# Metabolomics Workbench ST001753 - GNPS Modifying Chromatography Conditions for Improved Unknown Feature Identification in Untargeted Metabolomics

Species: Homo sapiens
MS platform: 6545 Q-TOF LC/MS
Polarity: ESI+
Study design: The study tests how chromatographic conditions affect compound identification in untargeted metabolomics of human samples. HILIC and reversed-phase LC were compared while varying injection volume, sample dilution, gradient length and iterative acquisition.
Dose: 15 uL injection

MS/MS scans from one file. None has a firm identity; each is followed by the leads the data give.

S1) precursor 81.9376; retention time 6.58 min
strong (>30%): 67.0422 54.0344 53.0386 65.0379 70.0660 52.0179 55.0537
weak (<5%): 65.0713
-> Unassigned.

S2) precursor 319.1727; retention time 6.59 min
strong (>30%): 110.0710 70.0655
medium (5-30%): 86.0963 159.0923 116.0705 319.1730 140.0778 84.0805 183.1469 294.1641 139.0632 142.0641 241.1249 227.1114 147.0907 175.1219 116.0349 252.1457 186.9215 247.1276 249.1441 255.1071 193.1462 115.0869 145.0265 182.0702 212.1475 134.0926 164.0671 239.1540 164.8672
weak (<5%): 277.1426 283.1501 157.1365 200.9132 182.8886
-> Small ions: 116.0705 C5H10NO2+, 110.0710 C5H8N3+, 86.0963 C5H12N+, 84.0805 C5H10N+, 70.0655 C4H8N+. Commonly read as 110.0710 (histidine immonium), 86.0963 (leucine or isoleucine immonium), 70.0655 (proline immonium), though other structures fit.

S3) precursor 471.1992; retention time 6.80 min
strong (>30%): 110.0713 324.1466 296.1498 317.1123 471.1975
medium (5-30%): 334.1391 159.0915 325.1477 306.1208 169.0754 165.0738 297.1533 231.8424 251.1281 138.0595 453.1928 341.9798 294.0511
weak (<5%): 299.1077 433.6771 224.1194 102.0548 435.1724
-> Likely NC(Cc1cnc[nH]1)C(=O)NC(Cc1c[nH]c2ccccc12)C(=O)NC(CCC(=O)O)C(=O)O or a close isomer (C22H26N6O6, [M+H]+).
Possible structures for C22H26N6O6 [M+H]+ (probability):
- NC(Cc1cnc[nH]1)C(=O)NC(Cc1c[nH]c2ccccc12)C(=O)NC(CCC(=O)O)C(=O)O 74%
- not listed 26%

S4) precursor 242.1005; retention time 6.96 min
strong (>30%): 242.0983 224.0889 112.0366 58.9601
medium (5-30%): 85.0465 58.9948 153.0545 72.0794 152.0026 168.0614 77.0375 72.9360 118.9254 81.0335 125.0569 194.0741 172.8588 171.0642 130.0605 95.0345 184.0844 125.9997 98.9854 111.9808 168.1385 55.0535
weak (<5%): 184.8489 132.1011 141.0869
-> Losses from the precursor: H2O to 224.0889. Main product ions: 224.0889 C9H15NNaO4+, 153.0545 C8H9O3+, 112.0366 C3H7NNaO2+. [M+Na]+ of C9H17NO5; best candidate, uncertain: pantothenic acid, CC(C)(CO)C(O)C(=O)NCCC(=O)O.

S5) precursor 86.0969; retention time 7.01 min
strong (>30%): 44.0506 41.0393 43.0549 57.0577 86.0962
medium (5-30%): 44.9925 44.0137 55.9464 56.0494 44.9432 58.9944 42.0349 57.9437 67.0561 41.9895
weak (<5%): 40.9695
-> Losses from the precursor: C3H6 to 44.0506, C2H7N to 41.0393. Ion formula probably C5H12N+. The call may need more than this one scan.

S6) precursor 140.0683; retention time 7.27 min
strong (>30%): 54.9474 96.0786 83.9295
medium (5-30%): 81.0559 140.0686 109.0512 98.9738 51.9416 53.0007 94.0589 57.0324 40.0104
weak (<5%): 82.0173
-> Losses from the precursor: CO2 to 96.0786. Ion formula probably C5H11NNaO2+. The call may need more than this one scan. Some main peaks are unassigned, so the spectrum may be mixed.

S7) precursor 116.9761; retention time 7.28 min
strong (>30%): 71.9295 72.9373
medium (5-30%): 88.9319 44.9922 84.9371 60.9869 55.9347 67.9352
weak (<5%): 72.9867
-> Likely inorganic or metal-containing ion.

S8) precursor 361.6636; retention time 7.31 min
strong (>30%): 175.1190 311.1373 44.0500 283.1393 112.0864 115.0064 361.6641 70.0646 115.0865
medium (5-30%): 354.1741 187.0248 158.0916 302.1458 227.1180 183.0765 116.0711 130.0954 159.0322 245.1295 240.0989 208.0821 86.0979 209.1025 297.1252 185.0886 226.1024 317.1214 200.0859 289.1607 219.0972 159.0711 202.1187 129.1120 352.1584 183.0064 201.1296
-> Small ions: 158.0916 C6H12N3O2+, 115.0865 C5H11N2O+, 112.0864 C5H10N3+, 70.0646 C4H8N+, 44.0500 C2H6N+. Commonly read as 70.0646 (proline immonium), though other structures fit.

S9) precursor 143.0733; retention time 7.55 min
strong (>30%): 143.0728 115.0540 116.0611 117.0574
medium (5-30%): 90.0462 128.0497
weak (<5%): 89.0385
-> Losses from the precursor: HCN to 116.0611. Small ions: 128.0497 C9H6N+, 115.0540 C9H7+, 89.0385 C7H5+.

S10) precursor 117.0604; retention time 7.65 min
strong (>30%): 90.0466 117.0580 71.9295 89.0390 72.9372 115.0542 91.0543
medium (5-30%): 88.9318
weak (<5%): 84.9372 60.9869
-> Unassigned.

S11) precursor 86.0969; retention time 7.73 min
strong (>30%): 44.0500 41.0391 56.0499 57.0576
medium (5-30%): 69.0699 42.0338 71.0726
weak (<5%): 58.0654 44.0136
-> Losses from the precursor: C3H6 to 44.0500, C2H7N to 41.0391. Fragments: 44.0500 C2H6N+, 41.0391 C3H5+. Ion C5H12N+, likely [M+H]+ of C5H11N; structure open.
Possible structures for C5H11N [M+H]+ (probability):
- 1-propylaziridine, CCCN1CC1 5%
- 3-methylbutan-1-imine, CC(C)CC=N 5%
- pentan-2-imine, CCCC(C)=N 4%
- not listed 86%

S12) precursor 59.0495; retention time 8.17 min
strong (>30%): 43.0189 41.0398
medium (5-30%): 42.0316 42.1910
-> Losses from the precursor: H2O to 41.0398. Ion formula probably C3H7O+. May be an in-source fragment.

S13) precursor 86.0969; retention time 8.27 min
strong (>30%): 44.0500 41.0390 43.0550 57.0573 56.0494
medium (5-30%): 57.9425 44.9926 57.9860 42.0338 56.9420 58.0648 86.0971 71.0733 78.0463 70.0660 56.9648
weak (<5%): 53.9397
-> Losses from the precursor: C3H6 to 44.0500, C2H7N to 41.0390. Assigned ions: 44.0500 C2H6N+, 41.0390 C3H5+. Ion C5H12N+, likely [M+H]+ of C5H11N; structure open.
Possible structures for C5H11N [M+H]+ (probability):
- 1-propylaziridine, CCCN1CC1 5%
- 3-methylbutan-1-imine, CC(C)CC=N 5%
- pentan-2-imine, CCCC(C)=N 4%
- not listed 86%

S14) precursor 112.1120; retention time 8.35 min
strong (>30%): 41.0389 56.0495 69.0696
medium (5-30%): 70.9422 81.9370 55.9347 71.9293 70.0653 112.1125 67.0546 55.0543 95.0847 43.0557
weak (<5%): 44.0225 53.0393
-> Losses from the precursor: C4H8 to 56.0495. Peaks explained: 70.0653 C4H8N+, 69.0696 C5H9+, 67.0546 C5H7+, 56.0495 C3H6N+, 55.0543 C4H7+, 41.0389 C3H5+. Ion C7H14N+, likely [M+H]+ of C7H13N; structure open.

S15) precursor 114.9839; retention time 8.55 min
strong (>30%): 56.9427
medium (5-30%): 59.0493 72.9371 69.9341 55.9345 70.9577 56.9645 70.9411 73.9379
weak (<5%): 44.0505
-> Likely inorganic or metal-containing ion.

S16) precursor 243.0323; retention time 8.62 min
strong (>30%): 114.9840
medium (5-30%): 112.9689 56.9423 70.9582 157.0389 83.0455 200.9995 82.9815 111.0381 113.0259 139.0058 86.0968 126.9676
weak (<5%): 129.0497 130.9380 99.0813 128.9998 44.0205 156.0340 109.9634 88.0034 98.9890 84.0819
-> Likely inorganic or metal-containing ion. A better scan would help confirm this.
